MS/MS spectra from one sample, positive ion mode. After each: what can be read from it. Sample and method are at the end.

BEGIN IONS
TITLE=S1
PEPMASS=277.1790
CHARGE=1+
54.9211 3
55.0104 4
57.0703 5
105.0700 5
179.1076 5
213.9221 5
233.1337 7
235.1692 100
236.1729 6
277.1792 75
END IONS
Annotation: Ion C17H25O3+, likely [M+H]+ of C17H24O3; structure open. Estimated probability 0.79. Retention time: 6.2 min.
Peak formulas, by exact mass: 277.1792: precursor; 235.1692: C15H23O2+ loss of C2H2O; 179.1076: C11H15O2+ loss of C6H10O; 105.0700: C8H9+; 57.0703: C4H9+
Ranked candidates for C17H24O3 [M+H]+: (2,6-ditert-butyl-4-formylphenyl) acetate, CC(=O)Oc1c(C(C)(C)C)cc(C=O)cc1C(C)(C)C (0.38); (2,4-ditert-butyl-6-formylphenyl) acetate, CC(=O)Oc1c(C=O)cc(C(C)(C)C)cc1C(C)(C)C (0.05); (3,6-ditert-butyl-2-formylphenyl) acetate, CC(=O)Oc1c(C(C)(C)C)ccc(C(C)(C)C)c1C=O (0.03); CC(=O)OC=C1C=C(C(C)(C)C)C(=O)C(C(C)(C)C)=C1 (0.03); other (0.51)

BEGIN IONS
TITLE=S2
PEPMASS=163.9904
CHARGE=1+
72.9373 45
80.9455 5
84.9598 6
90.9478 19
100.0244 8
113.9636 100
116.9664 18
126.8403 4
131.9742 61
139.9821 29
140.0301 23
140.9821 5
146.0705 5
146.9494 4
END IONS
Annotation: Reads as inorganic or metal-containing ion. Estimated probability 0.80. Retention time: 6.2 min.

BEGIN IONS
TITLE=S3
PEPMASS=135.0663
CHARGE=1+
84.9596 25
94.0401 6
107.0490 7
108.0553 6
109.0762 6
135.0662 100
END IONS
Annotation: Ion C6H7N4+, likely [M+H]+ of C6H6N4; structure open. Retention time: 6.2 min.

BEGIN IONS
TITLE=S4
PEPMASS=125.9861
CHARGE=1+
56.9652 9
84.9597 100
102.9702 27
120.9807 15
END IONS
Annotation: Probably not a sample metabolite as such: calcium adduct ion, CaC3H4NO2+. Estimated probability 0.65. Retention time: 6.2 min.

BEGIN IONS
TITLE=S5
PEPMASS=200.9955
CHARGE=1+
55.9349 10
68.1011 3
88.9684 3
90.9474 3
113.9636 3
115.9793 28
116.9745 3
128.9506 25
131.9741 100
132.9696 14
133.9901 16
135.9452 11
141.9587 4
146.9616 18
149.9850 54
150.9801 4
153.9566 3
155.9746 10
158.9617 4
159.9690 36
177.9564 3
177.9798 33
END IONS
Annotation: Reads as inorganic or metal-containing ion. Estimated probability 0.80. Retention time: 6.2 min.

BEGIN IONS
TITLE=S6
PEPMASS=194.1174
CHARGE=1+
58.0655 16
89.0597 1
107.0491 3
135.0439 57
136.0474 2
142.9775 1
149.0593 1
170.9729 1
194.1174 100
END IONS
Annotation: Ion C11H16NO2+, likely [M]+ of C11H16NO2; structure open. Estimated probability 0.88. Retention time: 6.2 min.
Peak formulas, by exact mass: 194.1174: precursor; 135.0439: C8H7O2+ loss of C3H9N; 107.0491: C7H7O+ loss of C4H9NO; 58.0655: C3H8N+
Ranked candidates for C11H16NO2 [M]+: (4-carboxyphenyl)methyl-trimethylazanium, C[N+](C)(C)Cc1ccc(C(=O)O)cc1 (0.56); (3-carboxyphenyl)methyl-trimethylazanium, C[N+](C)(C)Cc1cccc(C(=O)O)c1 (0.06); other (0.38)

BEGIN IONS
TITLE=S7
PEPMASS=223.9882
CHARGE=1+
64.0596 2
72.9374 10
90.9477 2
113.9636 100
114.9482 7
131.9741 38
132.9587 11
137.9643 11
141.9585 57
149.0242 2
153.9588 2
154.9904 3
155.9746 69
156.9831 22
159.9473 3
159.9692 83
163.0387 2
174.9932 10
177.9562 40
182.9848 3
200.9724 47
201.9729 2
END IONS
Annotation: Reads as inorganic or metal-containing ion. Estimated probability 0.80. Retention time: 6.2 min.

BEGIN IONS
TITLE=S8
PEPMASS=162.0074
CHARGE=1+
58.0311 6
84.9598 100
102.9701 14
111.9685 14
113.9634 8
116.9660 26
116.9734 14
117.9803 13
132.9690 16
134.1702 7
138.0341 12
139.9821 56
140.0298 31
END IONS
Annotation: Reads as inorganic or metal-containing ion. Estimated probability 0.80. Retention time: 6.2 min.

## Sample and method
MS platform: Q Exactive
Method: Kinetex 2.6 um C18
Run type: pooled QC
Dataset: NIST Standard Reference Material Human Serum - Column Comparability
